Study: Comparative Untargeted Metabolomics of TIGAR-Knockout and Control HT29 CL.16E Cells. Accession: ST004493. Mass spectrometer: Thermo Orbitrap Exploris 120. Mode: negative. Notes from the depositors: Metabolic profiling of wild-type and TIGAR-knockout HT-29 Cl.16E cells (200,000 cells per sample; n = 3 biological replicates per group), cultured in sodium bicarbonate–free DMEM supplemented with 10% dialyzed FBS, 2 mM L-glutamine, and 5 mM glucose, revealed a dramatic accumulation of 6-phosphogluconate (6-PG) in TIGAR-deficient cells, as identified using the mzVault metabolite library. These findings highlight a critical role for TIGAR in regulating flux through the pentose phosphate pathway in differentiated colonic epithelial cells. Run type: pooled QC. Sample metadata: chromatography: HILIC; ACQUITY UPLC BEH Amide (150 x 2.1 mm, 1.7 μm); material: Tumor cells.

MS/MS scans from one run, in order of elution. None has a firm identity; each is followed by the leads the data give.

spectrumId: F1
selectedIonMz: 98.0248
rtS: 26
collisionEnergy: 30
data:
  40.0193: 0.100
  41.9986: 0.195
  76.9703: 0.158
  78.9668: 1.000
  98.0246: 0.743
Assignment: Tentative composition C4H4NO2-.

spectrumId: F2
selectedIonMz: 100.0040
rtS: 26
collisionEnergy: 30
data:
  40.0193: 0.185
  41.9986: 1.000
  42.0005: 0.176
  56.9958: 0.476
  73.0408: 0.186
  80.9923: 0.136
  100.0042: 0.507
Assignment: By mass alone: 40.0193 C2H2N-. No confident formula. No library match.

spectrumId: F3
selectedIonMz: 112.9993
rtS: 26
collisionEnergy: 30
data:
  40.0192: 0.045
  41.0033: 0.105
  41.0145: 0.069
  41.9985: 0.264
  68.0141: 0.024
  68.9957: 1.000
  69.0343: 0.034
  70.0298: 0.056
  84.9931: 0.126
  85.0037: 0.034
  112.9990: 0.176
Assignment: Ion C3HN2O3-, likely [M-H]- of C3H2N2O3; structure open. The spectrum may be mixed.

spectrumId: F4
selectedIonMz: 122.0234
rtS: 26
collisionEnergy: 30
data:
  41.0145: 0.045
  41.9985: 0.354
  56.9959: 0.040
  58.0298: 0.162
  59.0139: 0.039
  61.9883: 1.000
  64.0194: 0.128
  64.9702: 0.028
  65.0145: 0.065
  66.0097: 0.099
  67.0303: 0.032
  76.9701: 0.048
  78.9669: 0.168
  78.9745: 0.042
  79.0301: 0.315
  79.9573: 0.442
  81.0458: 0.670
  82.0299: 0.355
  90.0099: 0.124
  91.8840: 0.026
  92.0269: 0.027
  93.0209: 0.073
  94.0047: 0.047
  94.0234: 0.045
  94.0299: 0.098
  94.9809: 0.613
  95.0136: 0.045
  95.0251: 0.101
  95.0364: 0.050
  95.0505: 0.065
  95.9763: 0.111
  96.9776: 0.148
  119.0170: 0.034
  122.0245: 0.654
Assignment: Tentative composition C6H4NO2-. The spectrum may be mixed.

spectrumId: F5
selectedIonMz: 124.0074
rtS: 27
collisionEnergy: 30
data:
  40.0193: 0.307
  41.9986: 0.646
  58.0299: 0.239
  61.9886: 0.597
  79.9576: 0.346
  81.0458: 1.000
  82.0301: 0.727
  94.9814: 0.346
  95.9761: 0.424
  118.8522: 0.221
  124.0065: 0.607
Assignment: Mass differences fit C2H4 to 95.9761. By mass alone: 58.0299 C2H4NO-. No confident formula. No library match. The spectrum may be mixed.

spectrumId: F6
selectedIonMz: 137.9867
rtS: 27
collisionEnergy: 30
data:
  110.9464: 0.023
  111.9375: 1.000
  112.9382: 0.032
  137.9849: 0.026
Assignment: Likely inorganic or metal-containing ion. Confidence 0.80. The spectrum may be mixed.

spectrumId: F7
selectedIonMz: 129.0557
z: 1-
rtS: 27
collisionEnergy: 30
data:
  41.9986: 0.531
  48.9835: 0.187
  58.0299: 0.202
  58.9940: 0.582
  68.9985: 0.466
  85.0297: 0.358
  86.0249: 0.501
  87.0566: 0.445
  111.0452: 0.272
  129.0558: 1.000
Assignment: Composition C6H9O3-; not identified further.

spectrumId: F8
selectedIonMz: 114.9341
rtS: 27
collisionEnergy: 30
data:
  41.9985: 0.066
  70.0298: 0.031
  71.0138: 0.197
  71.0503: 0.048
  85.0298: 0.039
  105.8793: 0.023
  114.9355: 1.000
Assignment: No confident formula. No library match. The spectrum may be mixed.

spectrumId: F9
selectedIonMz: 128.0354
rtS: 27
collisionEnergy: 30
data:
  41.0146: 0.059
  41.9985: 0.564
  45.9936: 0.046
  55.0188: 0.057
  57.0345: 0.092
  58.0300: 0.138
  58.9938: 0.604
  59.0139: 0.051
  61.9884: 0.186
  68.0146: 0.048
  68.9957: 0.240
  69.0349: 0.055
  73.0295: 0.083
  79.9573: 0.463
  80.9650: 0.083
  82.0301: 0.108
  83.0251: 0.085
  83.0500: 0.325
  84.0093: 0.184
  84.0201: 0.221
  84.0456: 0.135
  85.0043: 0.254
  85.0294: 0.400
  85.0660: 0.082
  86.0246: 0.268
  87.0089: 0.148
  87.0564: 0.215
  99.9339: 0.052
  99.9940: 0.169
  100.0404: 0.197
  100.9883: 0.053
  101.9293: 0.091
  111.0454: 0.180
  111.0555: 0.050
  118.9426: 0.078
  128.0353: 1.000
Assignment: Composition C5H6NO3-; not identified further. The spectrum may be mixed.

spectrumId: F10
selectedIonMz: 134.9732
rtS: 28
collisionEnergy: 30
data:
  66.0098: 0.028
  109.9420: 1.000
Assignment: Likely inorganic or metal-containing ion. Confidence 0.80. The spectrum may be mixed.

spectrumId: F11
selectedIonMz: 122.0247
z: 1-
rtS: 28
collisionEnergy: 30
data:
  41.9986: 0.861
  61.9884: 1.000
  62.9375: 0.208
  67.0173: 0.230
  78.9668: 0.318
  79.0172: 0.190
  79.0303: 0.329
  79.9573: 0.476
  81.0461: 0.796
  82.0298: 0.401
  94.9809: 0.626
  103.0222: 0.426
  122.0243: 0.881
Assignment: Tentative composition C6H4NO2-. The spectrum may be mixed.

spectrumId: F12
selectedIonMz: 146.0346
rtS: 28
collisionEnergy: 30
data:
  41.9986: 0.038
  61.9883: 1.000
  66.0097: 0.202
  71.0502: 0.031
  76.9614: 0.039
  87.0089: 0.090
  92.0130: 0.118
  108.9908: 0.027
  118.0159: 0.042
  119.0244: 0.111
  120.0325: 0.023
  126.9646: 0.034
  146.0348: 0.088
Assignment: Mass differences fit HCN to 119.0244. By mass alone: 87.0089 C3H3O3-. No confident formula. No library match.

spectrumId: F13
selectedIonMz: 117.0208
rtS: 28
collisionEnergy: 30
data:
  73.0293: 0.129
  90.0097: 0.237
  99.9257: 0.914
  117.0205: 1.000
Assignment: Likely inorganic or metal-containing ion. Confidence 0.80. The spectrum may be mixed.

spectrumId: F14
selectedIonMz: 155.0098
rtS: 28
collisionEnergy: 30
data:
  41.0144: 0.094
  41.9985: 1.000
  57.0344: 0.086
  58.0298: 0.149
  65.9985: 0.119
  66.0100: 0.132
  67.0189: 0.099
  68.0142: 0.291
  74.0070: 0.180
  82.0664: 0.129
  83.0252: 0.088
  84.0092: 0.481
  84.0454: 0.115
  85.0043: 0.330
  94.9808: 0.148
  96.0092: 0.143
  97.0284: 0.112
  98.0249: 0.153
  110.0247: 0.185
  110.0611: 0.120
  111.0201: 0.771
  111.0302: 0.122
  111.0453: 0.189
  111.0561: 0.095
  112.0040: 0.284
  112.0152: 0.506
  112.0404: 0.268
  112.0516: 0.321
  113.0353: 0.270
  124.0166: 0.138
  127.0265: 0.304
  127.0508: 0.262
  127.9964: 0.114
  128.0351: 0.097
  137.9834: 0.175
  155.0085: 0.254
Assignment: Mass differences fit CO2 to 111.0201. By mass alone: 112.0040 C4H2NO3-, 111.0201 C4H3N2O2-, 96.0092 C4H2NO2-, 84.0092 C3H2NO2-, 83.0252 C3H3N2O-, 68.0142 C3H2NO-, 67.0189 C4H3O-, 57.0344 C3H5O-. No confident formula. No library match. The spectrum may be mixed.

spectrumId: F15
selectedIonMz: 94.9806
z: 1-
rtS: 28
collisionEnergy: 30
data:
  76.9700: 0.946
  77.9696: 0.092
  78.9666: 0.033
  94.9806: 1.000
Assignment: Likely inorganic or metal-containing ion. Confidence 0.80.
